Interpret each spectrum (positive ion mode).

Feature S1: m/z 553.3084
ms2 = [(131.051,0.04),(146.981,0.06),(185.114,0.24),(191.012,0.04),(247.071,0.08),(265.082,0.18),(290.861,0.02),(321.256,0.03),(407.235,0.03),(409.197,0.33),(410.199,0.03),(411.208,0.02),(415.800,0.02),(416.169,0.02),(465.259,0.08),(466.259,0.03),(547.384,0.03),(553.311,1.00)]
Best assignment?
C24H51NaO10P+; most likely C24H51O10P as [M+Na]+. No structure assigned. Likely class: Organic phosphoric acids and derivatives. Retention time: 641 s.
Peak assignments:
146.981 C2H5NaO4P+
409.197 C16H35NaO8P+ loss of C8H16O2
553.311 C24H51NaO10P+ precursor
Possible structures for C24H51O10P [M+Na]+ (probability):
tris[2-(2-butoxyethoxy)ethyl] phosphate, CCCCOCCOCCOP(=O)(OCCOCCOCCCC)OCCOCCOCCCC (0.48)
tris[1-(1-butoxyethoxy)ethyl] phosphate, CCCCOC(C)OC(C)OP(=O)(OC(C)OC(C)OCCCC)OC(C)OC(C)OCCCC (0.03)
CC(C)COCCOCCOP(=O)(OCCOCCOCC(C)C)OCCOCCOCC(C)C (in silico) (0.03)
not listed (0.46)

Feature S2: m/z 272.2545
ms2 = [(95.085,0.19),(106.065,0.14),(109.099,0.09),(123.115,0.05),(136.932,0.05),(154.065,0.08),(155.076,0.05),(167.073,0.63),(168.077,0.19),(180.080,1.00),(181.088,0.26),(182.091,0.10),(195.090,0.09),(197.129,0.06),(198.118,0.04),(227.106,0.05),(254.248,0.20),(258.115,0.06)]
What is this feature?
Tentative composition C16H34NO2+. This scan alone may not settle the call. Much of the strong signal is not assigned to this ion. Retention time: 642 s.

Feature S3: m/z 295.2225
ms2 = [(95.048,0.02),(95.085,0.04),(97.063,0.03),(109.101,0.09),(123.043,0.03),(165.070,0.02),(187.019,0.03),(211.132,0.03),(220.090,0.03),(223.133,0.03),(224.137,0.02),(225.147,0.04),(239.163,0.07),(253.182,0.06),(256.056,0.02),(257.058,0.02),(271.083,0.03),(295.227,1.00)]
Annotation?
Tentative composition C18H31O3+. This scan alone may not settle the call. Retention time: 653 s.
Peak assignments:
95.048 C6H7O+
95.085 C7H11+
97.063 C6H9O+ loss of C12H22O2
109.101 C8H13+ loss of C10H18O3
123.043 C7H7O2+ loss of C11H24O
211.132 C12H19O3+ loss of C6H12
223.133 C13H19O3+ loss of C5H12
225.147 C13H21O3+ loss of C5H10
239.163 C14H23O3+ loss of C4H8
295.227 C18H31O3+ precursor
Possible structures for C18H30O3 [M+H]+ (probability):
CCCCCCCc1cc(O)c(CCCCCC)c(=O)o1 (0.10)
3-heptyl-6-hexyl-4-hydroxypyran-2-one, CCCCCCCc1c(O)cc(CCCCCC)oc1=O (0.09)
CCCCCCCCCc1c(O)cc(CC(C)C)oc1=O (in silico) (0.04)
not listed (0.77)

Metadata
Sample origin: Photorhabdus or Xenorhabdus
MS platform: impact
Preparation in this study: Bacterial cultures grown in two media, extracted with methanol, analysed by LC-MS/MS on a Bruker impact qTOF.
Extract: methanol
Material: bacterial culture extract
Method: Bruker impact qTOF LC-MS/MS
Project: PhotoXeno Thai screen
MassIVE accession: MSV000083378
